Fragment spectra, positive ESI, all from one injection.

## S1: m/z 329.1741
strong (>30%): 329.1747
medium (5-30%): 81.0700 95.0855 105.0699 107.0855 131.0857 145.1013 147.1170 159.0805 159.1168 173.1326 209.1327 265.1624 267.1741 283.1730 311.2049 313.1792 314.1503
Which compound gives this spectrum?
By mass alone: 173.1326 C13H17+, 159.1168 C12H15+, 147.1170 C11H15+, 145.1013 C11H13+, 131.0857 C10H11+, 107.0855 C8H11+, 105.0699 C8H9+, 95.0855 C7H11+, 81.0700 C6H9+. Formula: undetermined. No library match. Retention time: 175 s.

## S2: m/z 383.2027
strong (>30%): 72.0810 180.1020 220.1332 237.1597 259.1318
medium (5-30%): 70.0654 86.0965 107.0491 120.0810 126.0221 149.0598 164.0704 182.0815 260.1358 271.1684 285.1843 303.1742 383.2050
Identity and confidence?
By mass alone: 120.0810 C8H10N+, 86.0965 C5H12N+, 72.0810 C4H10N+, 70.0654 C4H8N+. Possible markers: 86.0965 (leucine or isoleucine immonium). Formula: undetermined. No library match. Retention time: 174 s.

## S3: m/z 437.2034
strong (>30%): 70.0654 [C4H8N+] 86.0965 [C5H12N+] 180.1021 [C10H14NO2+] 437.2052 [C23H30N2NaO5+ precursor]
medium (5-30%): 72.0810 [C4H10N+] 84.0452 [C4H6NO+] 84.0817 [C5H10N+] 87.1006 110.0714 116.0720 120.0809 [C8H10N+] 126.0234 129.1037 132.1036 136.0776 159.0937 207.1160 303.1694
Annotation?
Likely formula C23H30N2O5 ([M+Na]+, ion C23H30N2NaO5+). This ion alone may not settle the call. Retention time: 172 s.

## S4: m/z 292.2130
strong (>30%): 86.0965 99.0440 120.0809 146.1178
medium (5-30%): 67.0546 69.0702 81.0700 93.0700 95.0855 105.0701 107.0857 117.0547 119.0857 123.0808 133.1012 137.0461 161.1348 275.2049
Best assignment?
By mass alone: 117.0547 C5H9O3+, 86.0965 C5H12N+, 81.0700 C6H9+, 69.0702 C5H9+, 67.0546 C5H7+. Possible markers: 86.0965 (leucine or isoleucine immonium). Tentative formulas, best first: C14H30NO5+ (score 0.22, explains 91%). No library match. Retention time: 175 s.

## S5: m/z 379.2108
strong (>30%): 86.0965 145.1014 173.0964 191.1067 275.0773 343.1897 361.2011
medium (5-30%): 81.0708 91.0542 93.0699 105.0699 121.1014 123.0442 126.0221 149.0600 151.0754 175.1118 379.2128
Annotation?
Neutral losses: H2O to 361.2011, 2 H2O to 343.1897. By mass alone: 145.1014 C11H13+, 121.1014 C9H13+, 105.0699 C8H9+, 93.0699 C7H9+, 91.0542 C7H7+, 86.0965 C5H12N+, 81.0708 C6H9+. Possible markers: 91.0542 (benzyl or tropylium), 86.0965 (leucine or isoleucine immonium). Tentative formulas, best first: C22H27N4O2+ (score 0.10, explains 90%). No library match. Retention time: 178 s.

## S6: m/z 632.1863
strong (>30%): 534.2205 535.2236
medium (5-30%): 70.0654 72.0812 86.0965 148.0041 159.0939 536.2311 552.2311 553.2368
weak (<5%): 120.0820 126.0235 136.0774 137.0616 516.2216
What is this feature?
Neutral losses: SO3 to 552.2311. By mass alone: 86.0965 C5H12N+, 72.0812 C4H10N+, 70.0654 C4H8N+. Formula: undetermined. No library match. Retention time: 178 s.

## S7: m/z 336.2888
strong (>30%): 91.0542 [C7H7+] 164.0705 182.0813 336.2889 [C21H38NO2+ precursor]
medium (5-30%): 58.0656 [C3H8N+] 70.0654 [C4H8N+] 81.0699 [C6H9+] 86.0965 [C5H12N+] 95.0856 [C7H11+] 124.0758 [C7H10NO+] 126.0220 147.1168 [C11H15+] 199.9936 228.2324 [C14H30NO+] 244.2270 [C14H30NO2+]
weak (<5%): 93.0698 [C7H9+] 107.0856 [C8H11+] 120.0812 [C8H10N+]
What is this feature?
Likely formula C21H38NO2 ([M]+, ion C21H38NO2+). Retention time: 176 s.
Structure candidates for C21H38NO2 [M]+, most likely first: 0.20 C[N+](C)(CCCCCCCCCCC(O)CO)Cc1ccccc1 (in silico); 0.80 not listed

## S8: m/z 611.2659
strong (>30%): 126.0221 [C2H8NO3S+] 208.0639 [C7H14NO4S+] 335.2362 460.2518 478.2624 479.2655
medium (5-30%): 209.1325 227.1428 [C16H19O+] 229.1586 [C16H21O+] 235.1477 253.1584 317.2258 336.2396 353.2472 461.2549 496.2731 [C23H46NO6S2+] 514.2838 [C26H44NO7S+] 515.2875
Which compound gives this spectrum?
Likely formula C26H43NO10S2 ([M+NH4]+, ion C26H47N2O10S2+). Retention time: 177 s.

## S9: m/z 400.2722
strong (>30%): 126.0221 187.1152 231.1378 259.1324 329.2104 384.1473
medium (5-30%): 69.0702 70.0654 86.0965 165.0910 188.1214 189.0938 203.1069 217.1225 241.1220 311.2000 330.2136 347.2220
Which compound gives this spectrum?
Best ion formula, uncertain: C21H38NO6+. A better scan would help confirm this. Much of the strong signal is not assigned to this ion. Retention time: 176 s.

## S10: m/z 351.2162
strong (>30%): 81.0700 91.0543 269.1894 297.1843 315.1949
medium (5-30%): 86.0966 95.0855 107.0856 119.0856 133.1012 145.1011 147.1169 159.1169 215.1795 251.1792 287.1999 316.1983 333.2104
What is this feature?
Neutral losses: 2 H2O to 315.1949, 3 H2O to 297.1843, CH2O2 + H2O to 287.1999. By mass alone: 159.1169 C12H15+, 147.1169 C11H15+, 145.1011 C11H13+, 133.1012 C10H13+, 119.0856 C9H11+, 107.0856 C8H11+, 95.0855 C7H11+, 91.0543 C7H7+, 86.0966 C5H12N+, 81.0700 C6H9+. Possible markers: 91.0543 (benzyl or tropylium), 86.0966 (leucine or isoleucine immonium). Formula: undetermined. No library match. Retention time: 175 s.

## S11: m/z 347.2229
strong (>30%): 107.0855 [C8H11+] 145.1013 [C11H13+] 159.1167 [C12H15+] 283.1732 311.1991 [C21H27O2+] 329.2164
medium (5-30%): 81.0700 [C6H9+] 147.1169 [C11H15+] 157.1011 [C12H13+] 161.1324 [C12H17+] 173.1325 [C13H17+] 203.1068 [C13H15O2+] 251.1790 [C19H23+] 265.1987 313.1790 [C20H25O3+] 329.1773 330.2194 347.2278
Annotation?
Likely formula C21H30O4 ([M+H]+, ion C21H31O4+). Retention time: 175 s.

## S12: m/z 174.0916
strong (>30%): 146.0602 [C9H8NO+] 174.0915 [C11H12NO+ precursor]
medium (5-30%): 130.0654 [C9H8N+]
weak (<5%): 70.0660 118.0667 145.0544 147.0638 150.0141 157.1009 159.0786
Best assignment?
Likely formula C11H11NO ([M+H]+, ion C11H12NO+). Retention time: 173 s.

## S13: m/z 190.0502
strong (>30%): 162.0549 [C9H8NO2+] 190.0501 [C10H8NO3+ precursor]
medium (5-30%): 101.0606 139.9822 145.1013 163.0584 167.9796
weak (<5%): 73.0658 105.0708
What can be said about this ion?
Likely formula C10H7NO3 ([M+H]+, ion C10H8NO3+). A better scan would help confirm this. Retention time: 177 s.
Structure candidates for C10H7NO3 [M+H]+, most likely first: 0.44 Kynurenic acid, O=C(O)c1cc(=O)c2ccccc2[nH]1; 0.10 8-hydroxy-2-quinolinecarboxylic acid, O=C(O)c1ccc2cccc(O)c2n1; 0.03 7-hydroxyquinoline-2-carboxylic acid, O=C(O)c1ccc2ccc(O)cc2n1; 0.43 not listed

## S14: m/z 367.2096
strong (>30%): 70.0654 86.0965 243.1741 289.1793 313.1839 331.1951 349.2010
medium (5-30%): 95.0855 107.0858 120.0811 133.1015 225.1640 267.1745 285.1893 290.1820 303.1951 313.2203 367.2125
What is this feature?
Neutral losses: H2O to 349.2010, CH2O2 + H2O to 303.1951. By mass alone: 133.1015 C10H13+, 120.0811 C8H10N+, 107.0858 C8H11+, 95.0855 C7H11+, 86.0965 C5H12N+, 70.0654 C4H8N+. Possible markers: 120.0811 (phenylalanine immonium), 86.0965 (leucine or isoleucine immonium), 70.0654 (proline immonium). Formula: undetermined. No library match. Retention time: 173 s.

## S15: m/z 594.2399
strong (>30%): 126.0220 [C2H8NO3S+] 208.0638 [C7H14NO4S+] 335.2361 [C24H31O+] 460.2516 478.2622
medium (5-30%): 199.1482 [C15H19+] 209.1324 [C16H17+] 225.1634 [C17H21+] 227.1429 [C16H19O+] 229.1584 [C16H21O+] 235.1478 [C18H19+] 253.1582 [C18H21O+] 317.2256 [C24H29+] 318.2292 336.2395 353.2471 [C24H33O2+] 461.2549 479.2654
Identity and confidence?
Likely formula C26H43NO10S2 ([M+H]+, ion C26H44NO10S2+). Retention time: 177 s.

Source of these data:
Organism or sample type: Mus musculus
Acquired on: Q-Exactive
Preparation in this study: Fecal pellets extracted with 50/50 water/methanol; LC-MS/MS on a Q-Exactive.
Run details: setting: On counter; latitude and longitude as deposited: 32.84 N, 117.26 W; genotype: LDLR knockout; time: collection 5; dose: 8 weeks; cage: 4; medium: high-fat diet; material: feces; treatment: room air control; extract: 50/50 water/methanol
Study: Mouse Fecal Metabolites
MassIVE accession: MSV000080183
